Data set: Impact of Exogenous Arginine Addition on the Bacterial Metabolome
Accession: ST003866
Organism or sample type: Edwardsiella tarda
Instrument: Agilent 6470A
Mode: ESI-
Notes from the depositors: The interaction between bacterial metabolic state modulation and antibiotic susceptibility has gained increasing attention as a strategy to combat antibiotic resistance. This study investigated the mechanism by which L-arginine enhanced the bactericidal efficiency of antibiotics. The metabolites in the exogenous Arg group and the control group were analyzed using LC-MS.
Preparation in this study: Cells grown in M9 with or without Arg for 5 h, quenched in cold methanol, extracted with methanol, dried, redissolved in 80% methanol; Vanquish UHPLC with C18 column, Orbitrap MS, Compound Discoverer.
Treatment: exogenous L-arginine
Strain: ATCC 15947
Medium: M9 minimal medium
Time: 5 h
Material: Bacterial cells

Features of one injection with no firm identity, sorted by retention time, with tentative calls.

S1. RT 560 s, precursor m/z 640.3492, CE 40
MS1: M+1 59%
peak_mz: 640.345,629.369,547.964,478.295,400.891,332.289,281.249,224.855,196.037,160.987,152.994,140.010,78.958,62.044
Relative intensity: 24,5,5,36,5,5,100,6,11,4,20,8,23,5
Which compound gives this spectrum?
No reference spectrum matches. Candidate ion formulas, none certain: C29H55NO12P- (score 0.20, explains 76%). Precursor loses C6H10O5 to 478.295.

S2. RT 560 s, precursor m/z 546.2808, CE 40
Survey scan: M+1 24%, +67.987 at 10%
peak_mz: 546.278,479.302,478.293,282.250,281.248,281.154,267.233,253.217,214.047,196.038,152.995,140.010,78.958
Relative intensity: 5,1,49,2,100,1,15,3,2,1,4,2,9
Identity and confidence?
Tentatively the lipid LPE 18:1 (C23H46NO7P, [M-H+HCOONa]-). This ion alone may not settle the call. Confidence 0.51.
Peaks: 78.958: O3P- | 267.233: C17H31O2- | 281.248: C18H33O2- | 546.278: C24H46NNaO9P- precursor

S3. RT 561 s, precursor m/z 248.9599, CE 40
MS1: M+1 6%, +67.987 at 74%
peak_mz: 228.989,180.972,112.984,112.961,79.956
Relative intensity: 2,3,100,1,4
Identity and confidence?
Reads as salt cluster ion (C4O4F6Na-). Confidence 0.97.

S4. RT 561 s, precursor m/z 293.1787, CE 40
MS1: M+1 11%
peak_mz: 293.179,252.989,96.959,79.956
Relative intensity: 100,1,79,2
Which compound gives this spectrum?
[M-H]- of C14H30O4S; a weak lead is Myristyl sulfate, CCCCCCCCCCCCCCOS(=O)(=O)O or something close to it. Confidence 0.58.
Candidates for C14H30O4S [M-H]-, with the chance of each: Myristyl sulfate, CCCCCCCCCCCCCCOS(=O)(=O)O: 0.58 | sodium-tetradecyl-sulfate, CCCCC(CC)CCC(CC(C)C)OS(=O)(=O)O: 0.23 | other: 0.19
Peaks: 96.959: HO4S- | 293.179: C14H29O4S- precursor

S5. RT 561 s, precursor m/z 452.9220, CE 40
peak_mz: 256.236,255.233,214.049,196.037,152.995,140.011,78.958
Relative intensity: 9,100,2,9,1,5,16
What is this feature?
Reads as inorganic or metal-containing ion. A better scan would help confirm this. Confidence 0.78. The spectrum may be mixed.

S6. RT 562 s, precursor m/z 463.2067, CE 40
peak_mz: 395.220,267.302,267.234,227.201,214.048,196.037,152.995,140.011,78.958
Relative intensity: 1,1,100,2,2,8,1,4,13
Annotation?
Likely formula C18H37O7P ([M-H+HCOONa]-, ion C19H37NaO9P-). This ion alone may not settle the call. Confidence 0.86.
Peaks: 78.958: O3P- | 267.234: C17H31O2-

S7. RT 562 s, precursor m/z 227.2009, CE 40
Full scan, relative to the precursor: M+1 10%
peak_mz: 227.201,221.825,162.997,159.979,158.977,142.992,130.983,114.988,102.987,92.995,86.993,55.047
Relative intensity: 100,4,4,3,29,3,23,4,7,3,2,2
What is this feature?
Tentative composition C14H27O2-. A better scan would help confirm this.

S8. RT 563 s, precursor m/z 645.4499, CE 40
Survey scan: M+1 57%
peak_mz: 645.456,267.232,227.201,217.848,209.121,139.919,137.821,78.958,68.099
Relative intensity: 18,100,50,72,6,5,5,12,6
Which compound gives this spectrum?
Likely formula C35H67O8P ([M-H]-, ion C35H66O8P-). Confidence 0.92.
Candidates for C35H67O8P [M-H]-, with the chance of each: CCCCCCCC=CCCCCCCCC(=O)OC(COC(=O)CCCCCCCCCCCCC)COP(=O)(O)OC: 0.26 | other: 0.74
Peaks: 78.958: O3P- | 227.201: C14H27O2- | 267.232: C17H31O2-

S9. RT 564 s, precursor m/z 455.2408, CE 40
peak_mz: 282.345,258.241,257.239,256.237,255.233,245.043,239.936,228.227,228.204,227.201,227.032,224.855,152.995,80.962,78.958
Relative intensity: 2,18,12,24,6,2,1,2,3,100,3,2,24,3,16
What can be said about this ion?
Tentatively the lipid LPG 14:0 (C20H41O9P, [M-H]-). Confidence 0.87. The spectrum may be mixed.
Peaks: 78.958: O3P- | 152.995: C3H6O5P- | 227.201: C14H27O2- | 255.233: C16H31O2-

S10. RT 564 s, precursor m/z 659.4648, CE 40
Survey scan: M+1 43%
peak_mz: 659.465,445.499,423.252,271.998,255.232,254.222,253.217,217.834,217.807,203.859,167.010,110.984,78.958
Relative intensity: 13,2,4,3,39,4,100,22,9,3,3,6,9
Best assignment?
Likely formula C36H69O8P ([M-H]-, ion C36H68O8P-). Class: Glycerophospholipids. Confidence 0.98.
Candidates for C36H69O8P [M-H]-, with the chance of each: CCCCC=CCCCCCCCCCC(=O)OC(COC(=O)CCCCCCCCCCCCCCC)COP(=O)(O)OC: 0.29 | other: 0.71
Peaks: 78.958: O3P- | 110.984: CH4O4P- | 253.217: C16H29O2- | 255.232: C16H31O2- | 423.252: C20H40O7P- | 659.465: C36H68O8P- precursor

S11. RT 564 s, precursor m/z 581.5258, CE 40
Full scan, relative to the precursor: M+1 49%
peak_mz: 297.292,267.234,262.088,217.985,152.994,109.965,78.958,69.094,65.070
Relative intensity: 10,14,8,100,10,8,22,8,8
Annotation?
Tentative composition C35H69N2O4-. A better scan would help confirm this. Much of the strong signal is not assigned to this ion.

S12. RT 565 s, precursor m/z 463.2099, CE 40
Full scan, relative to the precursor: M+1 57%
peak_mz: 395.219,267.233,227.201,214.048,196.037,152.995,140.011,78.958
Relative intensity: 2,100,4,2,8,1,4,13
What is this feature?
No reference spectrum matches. No confident formula.

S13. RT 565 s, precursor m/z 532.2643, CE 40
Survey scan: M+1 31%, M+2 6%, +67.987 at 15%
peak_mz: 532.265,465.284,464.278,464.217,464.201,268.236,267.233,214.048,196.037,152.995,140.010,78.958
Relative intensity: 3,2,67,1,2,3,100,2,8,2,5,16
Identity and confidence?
Tentative composition C25H43NO9P-. This ion alone may not settle the call. Confidence 0.69.
Peaks: 78.958: O3P- | 140.010: C2H7NO4P- | 196.037: C5H11NO5P- | 267.233: C17H31O2- | 532.265: C25H43NO9P- precursor

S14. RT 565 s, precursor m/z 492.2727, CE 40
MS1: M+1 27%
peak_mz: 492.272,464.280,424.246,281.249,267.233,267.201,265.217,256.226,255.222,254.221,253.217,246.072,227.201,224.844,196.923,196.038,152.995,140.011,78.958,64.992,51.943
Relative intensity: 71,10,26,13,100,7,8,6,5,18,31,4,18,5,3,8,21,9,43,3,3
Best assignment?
[M-H]- of C23H44NO8P; a weak lead is CCCCCCC=CCCCCCCCC(=O)OCC(O)COP(=O)(O)OCCNC(C)=O or something close to it. Class: Glycerophospholipids. Confidence 0.51.
Peaks: 78.958: O3P- | 140.011: C2H7NO4P- | 152.995: C3H6O5P- | 227.201: C14H27O2- | 253.217: C16H29O2- | 265.217: C17H29O2- | 267.233: C17H31O2- | 281.249: C18H33O2- | 424.246: C19H39NO7P- (C4H4O lost) | 464.280: C22H43NO7P- (CO lost) | 492.272: C23H43NO8P- precursor

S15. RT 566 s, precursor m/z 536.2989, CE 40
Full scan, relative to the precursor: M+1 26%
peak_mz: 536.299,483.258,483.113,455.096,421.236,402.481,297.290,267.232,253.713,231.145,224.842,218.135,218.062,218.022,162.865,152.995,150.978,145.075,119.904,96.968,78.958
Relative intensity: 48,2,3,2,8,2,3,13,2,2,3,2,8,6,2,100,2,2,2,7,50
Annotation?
Likely formula C25H48NO9P ([M-H]-, ion C25H47NO9P-). Confidence 0.98.
Peaks: 78.958: O3P- | 96.968: H2O4P- | 152.995: C3H6O5P- | 218.062: C15H8NO- | 267.232: C17H31O2- | 421.236: C20H38O7P- | 536.299: C25H47NO9P- precursor
